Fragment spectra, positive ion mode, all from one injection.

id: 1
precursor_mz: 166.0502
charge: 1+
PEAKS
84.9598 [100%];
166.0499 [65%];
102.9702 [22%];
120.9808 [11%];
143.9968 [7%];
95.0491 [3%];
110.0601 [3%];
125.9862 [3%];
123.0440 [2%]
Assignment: Reads as calcium adduct ion (CaC2H12N3O3+). Retention time: 2.9 min.

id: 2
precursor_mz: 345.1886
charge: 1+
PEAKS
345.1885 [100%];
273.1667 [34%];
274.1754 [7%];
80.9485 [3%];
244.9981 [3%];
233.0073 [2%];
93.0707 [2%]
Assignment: Ion C15H30NaO7+, likely [M+Na]+ of C15H30O7; structure open. Retention time: 2.9 min.
Chance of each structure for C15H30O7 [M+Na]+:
- CCCCOCCOCCOCCOCCOCCC(=O)O, p=0.48
- CC(O)COC(C)COC(C)COC(C)COCCC(=O)O, p=0.08
- not listed, p=0.44
Fragment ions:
- 93.0707: C7H9+
- 273.1667: C12H26NaO5+ loss of C3H4O2
- 345.1885: C15H30NaO7+ precursor

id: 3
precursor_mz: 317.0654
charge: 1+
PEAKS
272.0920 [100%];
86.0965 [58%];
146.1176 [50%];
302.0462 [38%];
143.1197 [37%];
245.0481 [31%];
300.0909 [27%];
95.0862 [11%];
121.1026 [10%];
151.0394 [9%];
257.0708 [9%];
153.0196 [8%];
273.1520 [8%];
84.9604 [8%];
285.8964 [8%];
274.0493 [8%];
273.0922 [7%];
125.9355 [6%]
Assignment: Fragments with one fitting formula: 95.0862 C7H11+, 86.0965 C5H12N+. Retention time: 2.8 min.

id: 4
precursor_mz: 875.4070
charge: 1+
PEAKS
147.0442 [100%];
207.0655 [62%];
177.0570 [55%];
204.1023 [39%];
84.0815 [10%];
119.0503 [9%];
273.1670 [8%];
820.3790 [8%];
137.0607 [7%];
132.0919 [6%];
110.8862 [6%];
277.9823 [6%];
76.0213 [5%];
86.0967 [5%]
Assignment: Fragments with one fitting formula: 86.0967 C5H12N+, 84.0815 C5H10N+. Retention time: 2.9 min.

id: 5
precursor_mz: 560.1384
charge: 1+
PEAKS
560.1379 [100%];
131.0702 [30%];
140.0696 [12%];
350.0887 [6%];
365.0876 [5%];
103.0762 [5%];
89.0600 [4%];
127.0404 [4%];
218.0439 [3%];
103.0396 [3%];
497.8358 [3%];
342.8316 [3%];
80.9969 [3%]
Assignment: Ion C24H27NNaO13+, likely [M+Na]+ of C24H27NO13; structure open. This ion alone may not settle the call. Retention time: 2.9 min.
Fragment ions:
- 80.9969: C4HO2+
- 89.0600: C4H9O2+
- 103.0396: C4H7O3+
- 103.0762: C5H11O2+
- 131.0702: C6H11O3+
- 218.0439: C11H8NO4+
- 350.0887: C16H16NO8+
- 365.0876: C17H17O9+ loss of C7H10NNaO4
- 560.1379: C24H27NNaO13+ precursor

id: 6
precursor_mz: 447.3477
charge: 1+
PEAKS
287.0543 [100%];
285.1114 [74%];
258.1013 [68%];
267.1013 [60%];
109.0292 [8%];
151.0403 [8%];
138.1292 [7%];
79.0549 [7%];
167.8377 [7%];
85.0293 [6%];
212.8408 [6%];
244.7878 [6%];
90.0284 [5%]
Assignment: Tentative composition C28H47O4+. This scan alone may not settle the call. Some main peaks are unassigned, so the spectrum may be mixed. Retention time: 2.9 min.

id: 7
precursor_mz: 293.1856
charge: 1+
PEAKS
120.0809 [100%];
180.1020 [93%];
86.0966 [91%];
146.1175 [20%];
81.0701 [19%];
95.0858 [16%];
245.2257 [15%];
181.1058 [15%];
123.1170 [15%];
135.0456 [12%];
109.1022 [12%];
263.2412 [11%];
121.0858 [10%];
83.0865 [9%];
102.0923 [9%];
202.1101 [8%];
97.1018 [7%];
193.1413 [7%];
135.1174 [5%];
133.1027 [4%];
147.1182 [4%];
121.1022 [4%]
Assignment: Tentatively COC(=O)C(Cc1ccccc1)NC(=O)C(N)CC(C)C or a related isomer (C16H24N2O3, [M+H]+). Likely class: Carboxylic acids and derivatives. Retention time: 2.8 min.
Chance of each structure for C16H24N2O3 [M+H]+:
- COC(=O)C(Cc1ccccc1)NC(=O)C(N)CC(C)C, p=0.62
- not listed, p=0.38
Fragment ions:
- 81.0701: C6H9+
- 83.0865: C6H11+
- 86.0966: C5H12N+
- 95.0858: C7H11+ loss of C9H14N2O3
- 97.1018: C7H13+ loss of C9H12N2O3
- 102.0923: C5H12NO+ loss of C11H13NO2
- 109.1022: C8H13+ loss of C8H12N2O3
- 120.0809: C8H10N+ loss of C8H15NO3
- 123.1170: C9H15+ loss of C7H10N2O3
- 135.1174: C10H15+ loss of C6H10N2O3
- 146.1175: C7H16NO2+ loss of C9H9NO
- 180.1020: C10H14NO2+ loss of C6H11NO

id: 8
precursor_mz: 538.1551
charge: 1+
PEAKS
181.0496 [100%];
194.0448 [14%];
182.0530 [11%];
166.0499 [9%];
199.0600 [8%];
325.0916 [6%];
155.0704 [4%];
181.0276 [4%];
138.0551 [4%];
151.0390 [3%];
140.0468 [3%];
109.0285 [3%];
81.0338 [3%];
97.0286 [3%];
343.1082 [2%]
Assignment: Ion C24H28NO13+, likely [M+H]+ of C24H27NO13; structure open. Retention time: 2.9 min.
Fragment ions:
- 155.0704: C8H11O3+
- 166.0499: C8H8NO3+
- 181.0496: C9H9O4+
- 194.0448: C9H8NO4+
- 199.0600: C9H11O5+
- 325.0916: C15H17O8+

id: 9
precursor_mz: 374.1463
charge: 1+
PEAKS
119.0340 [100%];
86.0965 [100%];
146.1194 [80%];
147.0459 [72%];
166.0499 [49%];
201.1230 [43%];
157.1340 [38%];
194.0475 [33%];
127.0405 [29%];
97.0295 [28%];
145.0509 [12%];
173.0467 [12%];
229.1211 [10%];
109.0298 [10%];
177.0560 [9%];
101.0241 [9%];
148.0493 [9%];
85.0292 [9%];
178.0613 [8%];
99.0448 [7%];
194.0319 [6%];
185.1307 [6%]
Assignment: Tentative composition C16H24NO9+. This scan alone may not settle the call. Retention time: 2.8 min.

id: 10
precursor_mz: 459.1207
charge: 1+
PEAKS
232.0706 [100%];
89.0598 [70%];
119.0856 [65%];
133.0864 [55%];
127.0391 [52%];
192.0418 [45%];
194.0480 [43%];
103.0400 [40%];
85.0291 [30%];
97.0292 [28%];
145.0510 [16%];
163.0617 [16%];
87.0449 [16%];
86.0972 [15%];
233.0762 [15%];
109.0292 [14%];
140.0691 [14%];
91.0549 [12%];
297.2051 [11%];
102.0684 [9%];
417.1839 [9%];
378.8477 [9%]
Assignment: Fragments with one fitting formula: 133.0864 C6H13O3+, 127.0391 C6H7O3+, 119.0856 C9H11+, 109.0292 C6H5O2+, 97.0292 C5H5O2+, 91.0549 C7H7+, 89.0598 C4H9O2+, 87.0449 C4H7O2+, 86.0972 C5H12N+, 85.0291 C4H5O2+. Retention time: 2.8 min.

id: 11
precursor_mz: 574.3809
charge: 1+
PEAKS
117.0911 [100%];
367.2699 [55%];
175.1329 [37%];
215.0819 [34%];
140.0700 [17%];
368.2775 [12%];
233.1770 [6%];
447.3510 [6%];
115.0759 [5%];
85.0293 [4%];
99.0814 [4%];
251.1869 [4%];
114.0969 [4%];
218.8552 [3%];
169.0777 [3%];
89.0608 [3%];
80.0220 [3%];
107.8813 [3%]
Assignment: Tentative composition C26H56NO12+. This ion alone may not settle the call. Retention time: 2.8 min.
Fragment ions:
- 85.0293: C4H5O2+
- 115.0759: C6H11O2+
- 117.0911: C6H13O2+
- 140.0700: C7H10NO2+
- 175.1329: C9H19O3+
- 367.2699: C18H39O7+

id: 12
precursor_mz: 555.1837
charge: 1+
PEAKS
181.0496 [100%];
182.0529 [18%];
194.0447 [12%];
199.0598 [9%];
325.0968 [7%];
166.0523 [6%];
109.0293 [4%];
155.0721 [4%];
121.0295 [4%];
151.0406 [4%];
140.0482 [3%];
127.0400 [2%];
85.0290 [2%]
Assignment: Tentative composition C24H31N2O13+. This ion alone may not settle the call. Retention time: 2.9 min.
Fragment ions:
- 109.0293: C6H5O2+
- 181.0496: C9H9O4+
- 194.0447: C9H8NO4+
- 199.0598: C9H11O5+

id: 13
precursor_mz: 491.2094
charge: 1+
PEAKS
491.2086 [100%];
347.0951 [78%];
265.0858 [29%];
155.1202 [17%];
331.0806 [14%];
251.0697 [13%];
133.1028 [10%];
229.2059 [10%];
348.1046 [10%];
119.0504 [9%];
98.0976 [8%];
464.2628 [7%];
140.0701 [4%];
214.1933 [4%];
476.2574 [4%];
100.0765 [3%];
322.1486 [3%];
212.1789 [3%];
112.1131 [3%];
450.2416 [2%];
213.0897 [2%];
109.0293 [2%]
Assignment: Tentatively Nonioside C, CCCCCCCC(=O)OC1OC(COC2OC(CO)C(O)C(O)C2O)C(O)C(O)C1O or a related isomer (C20H36O12, [M+Na]+). Likely class: Fatty Acyls. Retention time: 2.8 min.
Chance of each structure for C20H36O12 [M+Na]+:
- Nonioside C, CCCCCCCC(=O)OC1OC(COC2OC(CO)C(O)C(O)C2O)C(O)C(O)C1O, p=0.51
- CCCCCCCC(=O)OC1(C2(CO)OC(CO)C(O)C2O)OC(CO)C(O)C(O)C1O, p=0.04
- CCCCCCCC(=O)OC1OC(CO)C(OC2OC(CO)C(O)C(O)C2O)C(O)C1O, p=0.03
- not listed, p=0.42
Fragment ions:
- 251.0697: C16H11O3+
- 265.0858: C17H13O3+
- 347.0951: C12H20NaO10+ loss of C8H16O2
- 491.2086: C20H36NaO12+ precursor

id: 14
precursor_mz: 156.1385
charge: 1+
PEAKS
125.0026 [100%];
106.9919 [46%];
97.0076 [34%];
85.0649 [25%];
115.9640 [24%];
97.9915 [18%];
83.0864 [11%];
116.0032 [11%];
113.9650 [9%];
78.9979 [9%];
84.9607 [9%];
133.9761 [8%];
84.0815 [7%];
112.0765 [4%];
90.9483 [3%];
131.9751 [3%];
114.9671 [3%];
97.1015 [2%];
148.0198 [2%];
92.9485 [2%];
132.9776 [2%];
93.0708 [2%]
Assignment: Tentative composition C9H18NO+. Possibly formed in the source. Some main peaks are unassigned, so the spectrum may be mixed. Retention time: 2.9 min.

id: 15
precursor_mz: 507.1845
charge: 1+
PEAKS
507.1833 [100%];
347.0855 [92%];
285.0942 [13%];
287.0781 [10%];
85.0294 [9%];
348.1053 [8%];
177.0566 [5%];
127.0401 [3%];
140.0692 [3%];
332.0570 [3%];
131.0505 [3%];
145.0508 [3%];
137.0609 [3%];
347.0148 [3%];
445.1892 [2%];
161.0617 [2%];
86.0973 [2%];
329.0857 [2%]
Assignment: Ion formula C23H32NaO11+; adduct and structure open. This ion alone may not settle the call. Retention time: 2.8 min.

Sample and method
Species: Zea mays
Mass spectrometer: Q-Exactive
Preparation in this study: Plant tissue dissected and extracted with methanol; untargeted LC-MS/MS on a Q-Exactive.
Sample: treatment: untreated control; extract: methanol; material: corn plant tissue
Title: Corn-Bacillus Interaction V
MassIVE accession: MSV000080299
